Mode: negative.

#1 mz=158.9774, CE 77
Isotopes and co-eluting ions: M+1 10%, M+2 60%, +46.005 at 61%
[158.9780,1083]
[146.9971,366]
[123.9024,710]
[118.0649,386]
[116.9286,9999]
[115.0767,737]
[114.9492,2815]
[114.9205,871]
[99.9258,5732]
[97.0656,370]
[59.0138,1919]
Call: Reads as inorganic or metal-containing ion. Retention 0.9 min.

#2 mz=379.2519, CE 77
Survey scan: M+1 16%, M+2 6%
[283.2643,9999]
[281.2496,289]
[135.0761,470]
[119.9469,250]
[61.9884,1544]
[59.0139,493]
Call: Formula candidates: C19H39O5S- 0.59. If C19H39O5S-: fragment formulas: 283.2643 C18H35O2-, 59.0139 C2H3O2-. Retention 0.9 min.

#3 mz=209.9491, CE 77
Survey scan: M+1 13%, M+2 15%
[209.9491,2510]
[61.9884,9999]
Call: Reads as inorganic or metal-containing ion. This scan alone may not settle the call. Retention 0.8 min.

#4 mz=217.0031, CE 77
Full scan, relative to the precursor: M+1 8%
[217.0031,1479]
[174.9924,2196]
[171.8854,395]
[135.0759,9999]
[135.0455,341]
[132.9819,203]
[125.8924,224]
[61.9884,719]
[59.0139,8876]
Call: Precursor loses C2H2O to 174.9924. Small ions: 59.0139 C2H3O2-. Retention 0.8 min.

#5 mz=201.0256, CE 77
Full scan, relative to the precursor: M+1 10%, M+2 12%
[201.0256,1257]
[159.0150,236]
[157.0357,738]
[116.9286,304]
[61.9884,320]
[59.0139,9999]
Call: Formula candidates: C5H13O4S2- 0.19. Retention 0.8 min.

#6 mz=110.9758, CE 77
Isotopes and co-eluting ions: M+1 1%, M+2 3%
[110.9758,9999] [CH3O4S- precursor]
[104.0903,62]
[95.9523,508]
[80.9651,166] [HO3S- (CH2O lost)]
[79.9574,2959]
[68.0255,120]
[67.0190,67]
[41.9985,334]
Call: Likely Methyl bisulfate, COS(=O)(=O)O (CH4O4S, [M-H]-). Likely class: Organic sulfuric acids and derivatives. Retention 0.8 min.
Structure candidates for CH4O4S [M-H]-, most likely first: Methyl bisulfate, COS(=O)(=O)O: 80%; none of these: 20%

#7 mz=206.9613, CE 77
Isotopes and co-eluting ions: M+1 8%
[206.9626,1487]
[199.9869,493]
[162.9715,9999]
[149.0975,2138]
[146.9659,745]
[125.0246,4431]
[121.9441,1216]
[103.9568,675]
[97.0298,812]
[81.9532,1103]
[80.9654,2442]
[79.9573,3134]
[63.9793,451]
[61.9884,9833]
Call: Reads as inorganic or metal-containing ion. This scan alone may not settle the call. Retention 0.8 min.

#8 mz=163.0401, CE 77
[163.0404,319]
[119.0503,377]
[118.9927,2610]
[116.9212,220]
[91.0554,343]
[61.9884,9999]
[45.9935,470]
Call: Ion formula C9H7O3-; adduct and structure open. Much of the strong signal is not assigned to this ion. The spectrum may be mixed. Retention 0.8 min.

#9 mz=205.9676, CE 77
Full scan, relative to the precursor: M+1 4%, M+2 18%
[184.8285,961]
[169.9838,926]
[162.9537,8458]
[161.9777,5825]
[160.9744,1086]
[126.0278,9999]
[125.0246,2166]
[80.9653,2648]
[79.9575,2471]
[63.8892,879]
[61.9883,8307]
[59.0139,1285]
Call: Precursor loses CO2 to 161.9777. Retention 0.8 min.

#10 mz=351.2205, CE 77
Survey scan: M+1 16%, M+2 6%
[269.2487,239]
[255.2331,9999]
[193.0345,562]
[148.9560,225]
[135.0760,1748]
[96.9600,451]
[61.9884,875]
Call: Formula candidates: C17H35O5S- 0.37. Retention 0.8 min.

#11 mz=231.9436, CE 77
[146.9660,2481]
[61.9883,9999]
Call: Reads as inorganic or metal-containing ion. Retention 0.8 min.

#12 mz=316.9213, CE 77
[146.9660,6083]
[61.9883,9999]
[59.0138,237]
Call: Reads as salt cluster ion (N4O12Na3-). Retention 0.8 min.

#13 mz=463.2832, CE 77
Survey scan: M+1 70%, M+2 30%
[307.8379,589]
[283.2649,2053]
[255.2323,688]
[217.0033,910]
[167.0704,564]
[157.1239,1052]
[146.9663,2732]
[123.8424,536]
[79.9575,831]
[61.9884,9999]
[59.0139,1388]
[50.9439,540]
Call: Small ions: 157.1239 C9H17O2-, 59.0139 C2H3O2-. Retention 0.7 min.

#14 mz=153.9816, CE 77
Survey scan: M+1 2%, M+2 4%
[153.9817,1484] [C2H4NO5S- precursor]
[80.9652,9999] [HO3S- (C2H3NO2 lost)]
[79.9574,731]
[45.9935,1958]
Call: Likely 2-nitroethanesulfonic acid, O=[N+]([O-])CCS(=O)(=O)O (C2H5NO5S, [M-H]-). Likely class: Organic sulfonic acids and derivatives. Retention 0.7 min.
Structure candidates for C2H5NO5S [M-H]-, most likely first: 2-nitroethanesulfonic acid, O=[N+]([O-])CCS(=O)(=O)O: 80%; none of these: 20%

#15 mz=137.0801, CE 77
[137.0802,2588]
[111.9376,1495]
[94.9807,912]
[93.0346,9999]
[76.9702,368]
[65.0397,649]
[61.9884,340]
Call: No annotation. Retention 0.8 min.

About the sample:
Source: Mus musculus
Acquired on: Thermo orbitrap exploris 240
Sample metadata: time: 2 h; genotype: MBC knockout; material: differentiated brown adipocytes; treatment: 13C-labelled BCAA (Leu, Ile, Val) tracer; Cell
Title: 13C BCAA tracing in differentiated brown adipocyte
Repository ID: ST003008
